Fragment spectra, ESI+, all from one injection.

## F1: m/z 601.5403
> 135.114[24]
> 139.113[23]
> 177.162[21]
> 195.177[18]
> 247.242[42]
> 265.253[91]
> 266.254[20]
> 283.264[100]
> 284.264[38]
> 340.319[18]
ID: Composition C36H73O6+; not identified further. Some main peaks are unassigned, so the spectrum may be mixed. Observed at 7.6 min.

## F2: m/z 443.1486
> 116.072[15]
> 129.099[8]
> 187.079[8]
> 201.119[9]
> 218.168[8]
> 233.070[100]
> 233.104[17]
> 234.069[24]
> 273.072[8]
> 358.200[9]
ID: [2M+Na]+ of C13H10N2O, probably Pyocyanin, C[n+]1c2ccccc2nc2c([O-])cccc21. Likely class: Diazanaphthalenes. Another ion of the same compound would help confirm this. Estimated probability 0.82. Observed at 0.8 min.

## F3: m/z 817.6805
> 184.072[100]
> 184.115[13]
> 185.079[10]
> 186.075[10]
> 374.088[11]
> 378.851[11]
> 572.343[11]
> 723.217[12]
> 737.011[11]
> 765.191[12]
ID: Probably PC O-38:2, C46H90NO7P, as [M+NH4]+. Observed at 6.4 min.

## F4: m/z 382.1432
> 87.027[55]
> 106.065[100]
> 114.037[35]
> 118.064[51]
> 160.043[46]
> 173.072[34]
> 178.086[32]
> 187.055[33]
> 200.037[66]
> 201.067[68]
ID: Ion formula probably C17H24N3O5S+. Estimated probability 0.64. Observed at 3.3 min.
Peak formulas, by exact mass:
87.027 C4H7S+
106.065 C7H8N+
114.037 C5H8NS+
118.064 C8H8N+
160.043 C6H10NO2S+
173.072 C10H9N2O+
178.086 C10H12NO2+
200.037 C8H10NO3S+ (loss of C9H14N2O2)
201.067 C11H9N2O2+ (loss of C6H15NO3S)
Possible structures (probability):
CC1(C)SC(CC(NC(=O)C(N)c2ccccc2)C(=O)O)NC1C(=O)O as [M+H]+ (0.06)
COC(=O)C1NC(C(NC(=O)C(N)c2ccccc2)C(=O)O)SC1(C)C as [M+H]+ (in silico) (0.05)
Phenethicillin, CC(Oc1ccccc1)C(=O)NC1C(=O)N2C1SC(C)(C)C2C(=O)O as [M+NH4]+ (0.05)
not listed (0.84)

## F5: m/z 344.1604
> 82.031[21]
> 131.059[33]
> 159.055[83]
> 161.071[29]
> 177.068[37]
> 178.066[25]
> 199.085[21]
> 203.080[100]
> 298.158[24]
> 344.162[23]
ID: Ion C18H22N3O4+, likely [M+H]+ of C18H21N3O4; structure open. Estimated probability 0.80. Observed at 4.6 min.
Peak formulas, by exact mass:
159.055 C9H7N2O+ (loss of C9H15NO3)
161.071 C9H9N2O+ (loss of C9H13NO3)
178.066 C13H8N+ (loss of C5H14N2O4)
199.085 C12H11N2O+ (loss of C6H11NO3)
203.080 C11H11N2O2+ (loss of C7H11NO2)
344.162 precursor

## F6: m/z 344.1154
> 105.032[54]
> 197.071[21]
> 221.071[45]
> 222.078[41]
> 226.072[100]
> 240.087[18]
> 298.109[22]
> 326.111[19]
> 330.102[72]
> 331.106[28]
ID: Mass differences fit CH2O2 to 298.109. Observed at 6.4 min.

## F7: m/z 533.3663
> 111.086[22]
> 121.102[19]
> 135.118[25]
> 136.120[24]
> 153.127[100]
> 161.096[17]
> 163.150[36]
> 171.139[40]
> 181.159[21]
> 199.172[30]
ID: Ion formula probably C28H53O9+. Likely class: Fatty Acyls. Estimated probability 0.58. Observed at 8.1 min.
Peak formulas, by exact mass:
121.102 C9H13+
135.118 C10H15+
153.127 C10H17O+
161.096 C11H13O+
171.139 C10H19O2+
181.159 C12H21O+
Possible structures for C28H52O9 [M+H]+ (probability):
CCCCCCCCCC(CC(=O)O)OC(=O)CC(CCCCCCC)OC1OC(C)C(O)C(O)C1O (0.38)
CCCCCCCCCC(CC(=O)OC(CCCCCCC)CC(=O)O)OC1OC(C)C(O)C(O)C1O (0.14)
not listed (0.48)

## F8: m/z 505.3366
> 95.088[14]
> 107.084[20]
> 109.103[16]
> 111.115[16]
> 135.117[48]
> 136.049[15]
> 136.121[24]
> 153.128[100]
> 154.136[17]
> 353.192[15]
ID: [M+H]+ of C26H48O9; a weak lead is Rha-C10-C10, CCCCCCCC(CC(=O)O)OC(=O)CC(CCCCCCC)OC1OC(C)C(O)C(O)C1O or something close to it. Some main peaks are unassigned, so the spectrum may be mixed. Observed at 7.4 min.

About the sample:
Organism listed for the study: Homo sapiens
Mass spectrometer: maXis
Study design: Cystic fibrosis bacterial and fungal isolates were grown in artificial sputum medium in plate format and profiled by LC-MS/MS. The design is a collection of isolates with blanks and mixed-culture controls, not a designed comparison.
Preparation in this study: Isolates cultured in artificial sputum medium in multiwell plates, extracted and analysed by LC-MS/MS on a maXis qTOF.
Material: culture
Medium: artificial sputum medium
Project: CF Strains ASM Media
MassIVE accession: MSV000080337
